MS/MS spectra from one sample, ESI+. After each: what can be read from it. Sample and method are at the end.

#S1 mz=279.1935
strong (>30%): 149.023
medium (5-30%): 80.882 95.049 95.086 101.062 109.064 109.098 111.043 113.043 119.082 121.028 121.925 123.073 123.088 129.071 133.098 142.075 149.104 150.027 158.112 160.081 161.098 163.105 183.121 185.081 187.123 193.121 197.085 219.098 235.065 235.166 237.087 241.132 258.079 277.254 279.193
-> By mass alone: 101.062 C5H9O2+. Tentative formulas, best first: C17H27O3+ (33% of fragment height). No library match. Observed at 2.2 min.

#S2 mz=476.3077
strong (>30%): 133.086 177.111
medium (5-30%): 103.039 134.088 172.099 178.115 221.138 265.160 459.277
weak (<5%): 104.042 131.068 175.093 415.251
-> Likely decaethylene glycol, OCCOCCOCCOCCOCCOCCOCCOCCOCCOCCO (C20H42O11, [M+NH4]+). Class: Organooxygen compounds. Estimated probability 0.84. Observed at 1.4 min.
Ranked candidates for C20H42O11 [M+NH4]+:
0.84 decaethylene glycol, OCCOCCOCCOCCOCCOCCOCCOCCOCCOCCO
0.16 none of these

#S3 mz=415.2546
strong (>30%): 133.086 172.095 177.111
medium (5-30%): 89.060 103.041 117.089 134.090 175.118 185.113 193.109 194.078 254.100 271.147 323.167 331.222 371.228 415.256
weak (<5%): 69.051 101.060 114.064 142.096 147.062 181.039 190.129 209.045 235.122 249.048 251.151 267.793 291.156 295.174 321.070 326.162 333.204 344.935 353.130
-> Assigned ions: 177.111 C8H17O4+, 133.086 C6H13O3+. Likely Nonaethylene glycol, OCCOCCOCCOCCOCCOCCOCCOCCOCCO (C18H38O10, [M+H]+). Estimated probability 0.79. Observed at 1.4 min.
Ranked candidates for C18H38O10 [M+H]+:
0.79 Nonaethylene glycol, OCCOCCOCCOCCOCCOCCOCCOCCOCCO
0.21 none of these

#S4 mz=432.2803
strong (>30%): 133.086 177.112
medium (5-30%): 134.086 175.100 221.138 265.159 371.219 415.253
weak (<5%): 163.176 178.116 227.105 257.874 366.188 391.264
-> Mass differences fit NH3 to 415.253. Likely Nonaethylene glycol, OCCOCCOCCOCCOCCOCCOCCOCCOCCO (C18H38O10, [M+NH4]+). Class: Organooxygen compounds. A better scan would help confirm this. Estimated probability 0.86. Observed at 1.4 min.
Ranked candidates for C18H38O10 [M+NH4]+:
0.86 Nonaethylene glycol, OCCOCCOCCOCCOCCOCCOCCOCCOCCO
0.14 none of these

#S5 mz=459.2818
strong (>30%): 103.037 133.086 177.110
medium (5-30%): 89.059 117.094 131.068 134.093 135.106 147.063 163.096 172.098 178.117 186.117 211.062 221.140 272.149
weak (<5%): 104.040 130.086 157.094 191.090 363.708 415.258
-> Likely decaethylene glycol, OCCOCCOCCOCCOCCOCCOCCOCCOCCOCCO (C20H42O11, [M+H]+). Class: Organooxygen compounds. Estimated probability 0.83. Observed at 1.4 min.
Ranked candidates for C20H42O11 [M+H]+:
0.83 decaethylene glycol, OCCOCCOCCOCCOCCOCCOCCOCCOCCOCCO
0.17 none of these

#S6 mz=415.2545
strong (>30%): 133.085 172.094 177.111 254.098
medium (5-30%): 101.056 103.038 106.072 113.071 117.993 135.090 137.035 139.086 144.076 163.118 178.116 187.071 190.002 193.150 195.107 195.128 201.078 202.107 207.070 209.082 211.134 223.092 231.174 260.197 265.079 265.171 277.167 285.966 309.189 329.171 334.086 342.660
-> Tentative composition C18H39O10+. A better scan would help confirm this. Much of the strong signal is not assigned to this ion. Observed at 1.4 min.

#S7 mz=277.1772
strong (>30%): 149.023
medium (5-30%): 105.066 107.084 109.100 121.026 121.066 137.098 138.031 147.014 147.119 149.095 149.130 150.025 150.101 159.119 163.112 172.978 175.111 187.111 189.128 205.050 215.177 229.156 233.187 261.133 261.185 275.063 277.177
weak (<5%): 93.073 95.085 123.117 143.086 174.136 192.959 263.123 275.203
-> Tentative composition C17H25O3+. The call may need more than this one scan. Estimated probability 0.54. Observed at 2.3 min.

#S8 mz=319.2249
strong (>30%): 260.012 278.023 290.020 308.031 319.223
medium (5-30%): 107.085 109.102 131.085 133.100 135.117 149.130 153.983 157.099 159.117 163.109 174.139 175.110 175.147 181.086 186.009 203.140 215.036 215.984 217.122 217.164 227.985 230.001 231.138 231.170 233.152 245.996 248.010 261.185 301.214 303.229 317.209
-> Tentative composition C20H31O3+. A better scan would help confirm this. Much of the strong signal is not assigned to this ion. Observed at 2.5 min.

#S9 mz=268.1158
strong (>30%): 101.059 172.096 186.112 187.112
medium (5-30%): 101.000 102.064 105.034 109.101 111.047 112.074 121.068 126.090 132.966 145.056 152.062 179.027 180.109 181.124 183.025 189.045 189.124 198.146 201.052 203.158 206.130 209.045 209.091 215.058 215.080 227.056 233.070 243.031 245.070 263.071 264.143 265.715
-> Tentative formulas, best first: C13H18NO5+ (57% of fragment height). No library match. Observed at 1.6 min.

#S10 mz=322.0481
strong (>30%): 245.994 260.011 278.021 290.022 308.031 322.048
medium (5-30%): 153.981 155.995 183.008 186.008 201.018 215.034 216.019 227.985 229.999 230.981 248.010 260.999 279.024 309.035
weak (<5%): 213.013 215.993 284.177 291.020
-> Mass differences fit CH4O to 290.022. Tentative formulas, best first: C13H12N3O5S+ (89% of fragment height). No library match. Observed at 1.0 min.

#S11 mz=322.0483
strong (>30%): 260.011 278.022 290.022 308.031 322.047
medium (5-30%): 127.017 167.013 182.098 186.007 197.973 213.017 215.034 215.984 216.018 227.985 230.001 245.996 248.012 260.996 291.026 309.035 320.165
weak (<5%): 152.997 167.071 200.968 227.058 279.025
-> Mass differences fit CH4O to 290.022. Tentative formulas, best first: C13H12N3O5S+ (91% of fragment height). The first would be C13H11N3O5S as [M+H]+. Under C13H12N3O5S+: peaks explained: 308.031 C12H10N3O5S+, 290.022 C12H8N3O4S+, 278.022 C11H8N3O4S+, 260.011 C11H6N3O3S+. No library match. Observed at 1.6 min.

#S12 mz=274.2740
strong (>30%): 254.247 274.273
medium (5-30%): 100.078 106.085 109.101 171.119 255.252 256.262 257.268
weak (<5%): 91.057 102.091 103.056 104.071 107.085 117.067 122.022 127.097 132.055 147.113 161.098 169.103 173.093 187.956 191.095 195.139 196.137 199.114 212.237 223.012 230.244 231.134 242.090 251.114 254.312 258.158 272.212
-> Mass differences fit H2O to 256.262. Fragments: 256.262 C16H34NO+, 109.101 C8H13+, 106.085 C4H12NO2+. Tentative composition C16H36NO2+. Observed at 2.0 min.

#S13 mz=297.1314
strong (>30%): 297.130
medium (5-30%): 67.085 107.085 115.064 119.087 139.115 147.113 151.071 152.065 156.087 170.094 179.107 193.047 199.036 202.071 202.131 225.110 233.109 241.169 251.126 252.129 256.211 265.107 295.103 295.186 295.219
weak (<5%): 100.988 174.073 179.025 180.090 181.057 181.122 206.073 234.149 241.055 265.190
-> Mass differences fit CH4O to 265.107, CH2O2 to 251.126, C6H10O4 to 151.071. No confident formula. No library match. Observed at 2.0 min.

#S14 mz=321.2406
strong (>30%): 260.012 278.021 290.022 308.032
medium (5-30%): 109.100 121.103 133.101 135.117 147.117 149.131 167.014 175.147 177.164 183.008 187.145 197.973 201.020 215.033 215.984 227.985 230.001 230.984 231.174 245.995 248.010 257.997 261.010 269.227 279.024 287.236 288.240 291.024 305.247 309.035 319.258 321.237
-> Tentative composition C18H34NaO3+. A better scan would help confirm this. Much of the strong signal is not assigned to this ion. Observed at 2.7 min.

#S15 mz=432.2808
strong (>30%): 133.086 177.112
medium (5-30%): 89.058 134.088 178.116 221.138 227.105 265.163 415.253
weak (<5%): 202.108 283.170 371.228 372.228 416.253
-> Mass differences fit NH3 to 415.253. Main product ions: 415.253 C18H39O10+, 227.105 C15H15O2+, 221.138 C10H21O5+, 177.112 C8H17O4+, 133.086 C6H13O3+, 89.058 C4H9O2+. Likely Nonaethylene glycol, OCCOCCOCCOCCOCCOCCOCCOCCOCCO (C18H38O10, [M+NH4]+). Class: Organooxygen compounds. Estimated probability 0.88. Observed at 1.4 min.
Ranked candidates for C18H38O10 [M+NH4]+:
0.88 Nonaethylene glycol, OCCOCCOCCOCCOCCOCCOCCOCCOCCO
0.12 none of these

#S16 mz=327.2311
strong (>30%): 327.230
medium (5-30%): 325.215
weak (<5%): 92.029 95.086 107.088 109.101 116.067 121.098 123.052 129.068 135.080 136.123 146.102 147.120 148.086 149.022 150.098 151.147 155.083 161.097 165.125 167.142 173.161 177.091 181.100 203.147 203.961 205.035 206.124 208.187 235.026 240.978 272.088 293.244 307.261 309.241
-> Fragments: 135.080 C9H11O+, 109.101 C8H13+, 95.086 C7H11+. Tentative composition C22H31O2+. Observed at 2.6 min.

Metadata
Acquired on: maXis
Sample metadata: run type: blank
Dataset: Cave Bacteria Metabolic Profiling
